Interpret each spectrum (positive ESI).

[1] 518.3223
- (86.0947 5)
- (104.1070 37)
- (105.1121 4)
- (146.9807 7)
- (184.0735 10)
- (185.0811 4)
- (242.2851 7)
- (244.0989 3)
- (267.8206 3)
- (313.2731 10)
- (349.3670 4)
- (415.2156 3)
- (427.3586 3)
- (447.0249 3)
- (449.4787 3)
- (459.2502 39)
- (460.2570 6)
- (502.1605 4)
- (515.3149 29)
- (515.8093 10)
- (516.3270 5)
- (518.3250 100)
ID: Tentatively the lipid LPC 16:0 (C24H50NO7P, [M+Na]+). (p = 0.64). Retention 368 s.
Assigned peaks: m/z 104.1070 C5H14NO+ | m/z 146.9807 C2H5NaO4P+ | m/z 185.0811 C9H13O4+ | m/z 242.2851 C16H36N+ | m/z 313.2731 C19H37O3+ | m/z 459.2502 C21H41NaO7P+ | m/z 518.3250 C24H50NNaO7P+ (precursor)

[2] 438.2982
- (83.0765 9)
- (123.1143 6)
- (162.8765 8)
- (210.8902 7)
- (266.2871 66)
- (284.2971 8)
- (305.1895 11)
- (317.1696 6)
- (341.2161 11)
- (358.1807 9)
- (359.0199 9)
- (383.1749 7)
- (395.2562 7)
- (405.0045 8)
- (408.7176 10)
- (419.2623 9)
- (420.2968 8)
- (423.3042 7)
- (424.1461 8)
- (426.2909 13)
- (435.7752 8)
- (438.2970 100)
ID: Best ion formula, uncertain: C21H45NO6P+. Retention 370 s.

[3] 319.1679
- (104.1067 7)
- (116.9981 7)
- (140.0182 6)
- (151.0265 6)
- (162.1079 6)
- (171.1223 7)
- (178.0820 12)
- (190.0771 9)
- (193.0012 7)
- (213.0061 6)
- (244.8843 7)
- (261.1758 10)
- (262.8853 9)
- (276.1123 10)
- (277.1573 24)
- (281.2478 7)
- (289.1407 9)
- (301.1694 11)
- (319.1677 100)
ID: Mass differences fit C2H2O to 277.1573. Small ions: 104.1067 C5H14NO+. Possible markers: 104.1067 (choline). Retention 372 s.

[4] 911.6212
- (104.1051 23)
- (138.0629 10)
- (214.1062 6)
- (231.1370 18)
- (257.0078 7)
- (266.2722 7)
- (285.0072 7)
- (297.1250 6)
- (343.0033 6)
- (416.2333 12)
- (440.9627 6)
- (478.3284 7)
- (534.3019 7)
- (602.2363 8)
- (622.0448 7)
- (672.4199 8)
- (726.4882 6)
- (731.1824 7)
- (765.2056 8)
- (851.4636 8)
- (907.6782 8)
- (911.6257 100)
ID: Best ion formula, uncertain: C45H92NaO16+. Another ion of the same compound would help confirm this. Retention 372 s.

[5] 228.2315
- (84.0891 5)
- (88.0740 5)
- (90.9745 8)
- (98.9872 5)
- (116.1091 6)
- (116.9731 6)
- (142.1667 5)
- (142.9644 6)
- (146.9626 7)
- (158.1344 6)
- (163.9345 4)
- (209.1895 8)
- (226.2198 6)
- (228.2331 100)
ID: Best ion formula, uncertain: C14H30NO+. This scan alone may not settle the call. Retention 374 s.

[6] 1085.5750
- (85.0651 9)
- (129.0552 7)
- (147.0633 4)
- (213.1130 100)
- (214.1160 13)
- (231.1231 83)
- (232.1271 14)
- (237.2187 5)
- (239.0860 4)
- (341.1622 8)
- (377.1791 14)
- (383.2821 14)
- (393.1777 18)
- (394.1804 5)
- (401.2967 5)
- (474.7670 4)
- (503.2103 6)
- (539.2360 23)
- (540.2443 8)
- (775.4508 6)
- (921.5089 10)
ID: C51H89O24+; most likely C51H88O24 as [M+H]+. No structure assigned. Likely class: Organooxygen compounds. (p = 0.88). Retention 376 s.
Assigned peaks: m/z 85.0651 C5H9O+ | m/z 129.0552 C6H9O3+ | m/z 213.1130 C11H17O4+ | m/z 231.1231 C11H19O5+ | m/z 239.0860 C19H11+ | m/z 341.1622 C17H25O7+ | m/z 377.1791 C17H29O9+ | m/z 383.2821 C22H39O5+ | m/z 393.1777 C17H29O10+ | m/z 775.4508 C39H67O15+ | m/z 921.5089 C45H77O19+

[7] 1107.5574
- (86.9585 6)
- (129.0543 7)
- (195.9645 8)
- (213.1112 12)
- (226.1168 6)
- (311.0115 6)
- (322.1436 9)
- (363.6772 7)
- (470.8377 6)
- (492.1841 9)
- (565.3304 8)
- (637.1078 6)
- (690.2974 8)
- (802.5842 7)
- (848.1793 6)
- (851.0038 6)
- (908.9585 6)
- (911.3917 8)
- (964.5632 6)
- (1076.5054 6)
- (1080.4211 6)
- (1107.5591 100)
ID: The ion is C51H88NaO24+. Another ion of the same compound would help confirm this. Retention 377 s.

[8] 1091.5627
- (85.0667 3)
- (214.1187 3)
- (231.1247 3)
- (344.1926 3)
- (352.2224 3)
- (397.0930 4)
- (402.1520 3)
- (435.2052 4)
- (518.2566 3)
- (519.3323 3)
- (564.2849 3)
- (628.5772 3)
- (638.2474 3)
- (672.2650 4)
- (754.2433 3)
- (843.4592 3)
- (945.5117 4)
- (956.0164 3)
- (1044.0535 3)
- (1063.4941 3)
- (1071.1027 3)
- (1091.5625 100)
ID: The ion is C51H88NaO23+. Another ion of the same compound would help confirm this. Retention 379 s.

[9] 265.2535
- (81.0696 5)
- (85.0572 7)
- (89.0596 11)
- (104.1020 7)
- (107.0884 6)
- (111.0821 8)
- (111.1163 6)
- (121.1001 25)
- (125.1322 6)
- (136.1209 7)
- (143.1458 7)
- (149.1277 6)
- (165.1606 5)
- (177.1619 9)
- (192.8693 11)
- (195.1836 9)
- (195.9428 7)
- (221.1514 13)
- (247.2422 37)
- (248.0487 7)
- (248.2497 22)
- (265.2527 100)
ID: C18H33O+; most likely C18H32O as [M+H]+. No structure assigned. Retention 380 s.

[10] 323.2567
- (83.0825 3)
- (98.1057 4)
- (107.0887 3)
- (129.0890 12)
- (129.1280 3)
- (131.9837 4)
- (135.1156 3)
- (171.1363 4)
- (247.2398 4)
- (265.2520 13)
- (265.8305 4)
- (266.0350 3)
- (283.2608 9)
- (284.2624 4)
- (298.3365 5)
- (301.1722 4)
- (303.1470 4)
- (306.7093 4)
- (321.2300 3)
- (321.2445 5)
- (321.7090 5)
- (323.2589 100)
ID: The ion is C20H35O3+. This scan alone may not settle the call. Retention 380 s.

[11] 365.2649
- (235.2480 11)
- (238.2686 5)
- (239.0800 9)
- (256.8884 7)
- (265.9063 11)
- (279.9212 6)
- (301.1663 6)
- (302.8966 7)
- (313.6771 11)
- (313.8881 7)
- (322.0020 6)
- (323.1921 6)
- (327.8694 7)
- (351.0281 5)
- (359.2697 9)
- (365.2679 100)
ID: Best ion formula, uncertain: C20H38NaO4+. Another ion of the same compound would help confirm this. Retention 382 s.

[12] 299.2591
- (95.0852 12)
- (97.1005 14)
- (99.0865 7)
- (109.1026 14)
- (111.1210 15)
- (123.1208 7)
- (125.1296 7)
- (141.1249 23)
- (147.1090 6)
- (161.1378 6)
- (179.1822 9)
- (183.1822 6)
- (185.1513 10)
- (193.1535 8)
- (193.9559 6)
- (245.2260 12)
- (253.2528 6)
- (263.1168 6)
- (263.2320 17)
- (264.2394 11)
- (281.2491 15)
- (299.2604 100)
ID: The ion is C18H35O3+. Retention 389 s.

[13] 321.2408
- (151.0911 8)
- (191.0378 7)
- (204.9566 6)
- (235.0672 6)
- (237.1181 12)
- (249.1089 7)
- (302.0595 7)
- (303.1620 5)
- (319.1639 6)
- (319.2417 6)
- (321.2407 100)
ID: Best ion formula, uncertain: C20H33O3+. This scan alone may not settle the call. Retention 390 s.

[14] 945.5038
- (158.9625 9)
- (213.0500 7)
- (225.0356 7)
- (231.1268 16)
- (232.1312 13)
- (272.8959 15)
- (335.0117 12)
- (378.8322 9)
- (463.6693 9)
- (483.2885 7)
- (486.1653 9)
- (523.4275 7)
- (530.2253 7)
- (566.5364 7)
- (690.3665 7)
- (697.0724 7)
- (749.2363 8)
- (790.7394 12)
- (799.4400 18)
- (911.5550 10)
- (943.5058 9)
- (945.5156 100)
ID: Best ion formula, uncertain: C45H78NaO19+. Another ion of the same compound would help confirm this. Retention 391 s.

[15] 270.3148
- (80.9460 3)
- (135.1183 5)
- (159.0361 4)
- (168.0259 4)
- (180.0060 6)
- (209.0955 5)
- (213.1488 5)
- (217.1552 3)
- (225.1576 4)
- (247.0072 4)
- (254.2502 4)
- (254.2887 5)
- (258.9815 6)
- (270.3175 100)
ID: The ion is C18H40N+. This scan alone may not settle the call. Retention 392 s.

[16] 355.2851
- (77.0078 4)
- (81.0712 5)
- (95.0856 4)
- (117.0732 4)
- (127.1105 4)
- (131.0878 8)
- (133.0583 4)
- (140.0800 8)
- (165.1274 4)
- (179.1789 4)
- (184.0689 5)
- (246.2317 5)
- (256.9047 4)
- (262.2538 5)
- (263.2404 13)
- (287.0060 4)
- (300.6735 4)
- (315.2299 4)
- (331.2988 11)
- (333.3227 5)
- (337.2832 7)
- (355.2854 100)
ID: Best ion formula, uncertain: C21H39O4+. Retention 398 s.

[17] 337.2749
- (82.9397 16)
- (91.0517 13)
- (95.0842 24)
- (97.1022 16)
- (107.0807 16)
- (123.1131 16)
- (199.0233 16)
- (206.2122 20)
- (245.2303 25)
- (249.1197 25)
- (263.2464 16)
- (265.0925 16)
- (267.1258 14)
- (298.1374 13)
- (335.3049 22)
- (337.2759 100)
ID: The ion is C21H37O3+. This scan alone may not settle the call. Retention 400 s.

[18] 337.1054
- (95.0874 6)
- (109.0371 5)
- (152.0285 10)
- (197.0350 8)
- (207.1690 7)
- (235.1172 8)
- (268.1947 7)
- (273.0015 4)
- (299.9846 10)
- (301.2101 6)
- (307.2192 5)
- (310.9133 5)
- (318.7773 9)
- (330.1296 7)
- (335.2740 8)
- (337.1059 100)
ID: The ion is C18H18NaO5+. Another ion of the same compound would help confirm this. Retention 403 s.

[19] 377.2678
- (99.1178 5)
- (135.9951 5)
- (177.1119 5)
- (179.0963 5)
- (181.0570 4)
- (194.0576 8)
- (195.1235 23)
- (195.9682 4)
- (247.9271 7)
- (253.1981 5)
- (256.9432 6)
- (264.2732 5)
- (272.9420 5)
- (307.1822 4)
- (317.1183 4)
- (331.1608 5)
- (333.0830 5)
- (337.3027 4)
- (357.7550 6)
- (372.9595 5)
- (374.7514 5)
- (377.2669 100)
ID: Best ion formula, uncertain: C21H38NaO4+. This scan alone may not settle the call. Retention 404 s.

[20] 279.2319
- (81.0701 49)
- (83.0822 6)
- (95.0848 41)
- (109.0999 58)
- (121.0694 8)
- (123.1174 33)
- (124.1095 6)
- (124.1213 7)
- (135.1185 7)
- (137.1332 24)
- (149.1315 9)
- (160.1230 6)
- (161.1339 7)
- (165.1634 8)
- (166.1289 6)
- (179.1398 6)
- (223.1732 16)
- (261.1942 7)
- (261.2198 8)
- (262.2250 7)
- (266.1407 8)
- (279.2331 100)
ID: The ion is C18H31O2+. (p = 1.00). Retention 407 s.
Assigned peaks: m/z 81.0701 C6H9+ | m/z 95.0848 C7H11+ | m/z 123.1174 C9H15+ | m/z 137.1332 C10H17+ | m/z 149.1315 C11H17+ | m/z 161.1339 C12H17+ | m/z 165.1634 C12H21+ | m/z 261.2198 C18H29O+ | m/z 279.2331 C18H31O2+ (precursor)

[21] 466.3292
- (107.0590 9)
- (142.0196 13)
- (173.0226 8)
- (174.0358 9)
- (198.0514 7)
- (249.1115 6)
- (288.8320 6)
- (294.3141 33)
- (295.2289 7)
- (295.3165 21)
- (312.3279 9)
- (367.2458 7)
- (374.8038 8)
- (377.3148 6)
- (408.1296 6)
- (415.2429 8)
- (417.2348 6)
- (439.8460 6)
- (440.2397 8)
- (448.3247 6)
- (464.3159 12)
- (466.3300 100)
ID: The ion is C23H49NO6P+. This scan alone may not settle the call. Retention 414 s.

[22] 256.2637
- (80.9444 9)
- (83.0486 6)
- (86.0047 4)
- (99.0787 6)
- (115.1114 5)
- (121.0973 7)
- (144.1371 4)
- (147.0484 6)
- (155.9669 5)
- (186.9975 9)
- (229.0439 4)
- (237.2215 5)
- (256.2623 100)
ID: Best ion formula, uncertain: C16H34NO+. This scan alone may not settle the call. Retention 415 s.

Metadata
Organism or sample type: Homo sapiens
Mass spectrometer: impact
Clinical group: healthy
Extract: ethanol-water (9:1)
Material: feces
Time: day 24
Method: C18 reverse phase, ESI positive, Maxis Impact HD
Study: Malawi Legume Study
Repository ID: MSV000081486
